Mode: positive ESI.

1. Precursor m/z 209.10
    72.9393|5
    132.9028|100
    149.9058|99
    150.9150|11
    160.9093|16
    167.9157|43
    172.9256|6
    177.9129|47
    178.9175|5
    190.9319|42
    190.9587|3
Reads as inorganic or metal-containing ion. Estimated probability 0.80. Observed at 7.8 min.

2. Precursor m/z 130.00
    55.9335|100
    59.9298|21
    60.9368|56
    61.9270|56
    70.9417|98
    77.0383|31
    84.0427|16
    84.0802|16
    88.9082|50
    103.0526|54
Reads as inorganic or metal-containing ion. Estimated probability 0.80. Observed at 7.8 min.

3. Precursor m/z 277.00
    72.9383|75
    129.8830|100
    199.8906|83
Reads as inorganic or metal-containing ion. A better scan would help confirm this. Estimated probability 0.78. Observed at 7.8 min.

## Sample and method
MS platform: ABI Sciex 5600 TripleTOF
Run type: standard
This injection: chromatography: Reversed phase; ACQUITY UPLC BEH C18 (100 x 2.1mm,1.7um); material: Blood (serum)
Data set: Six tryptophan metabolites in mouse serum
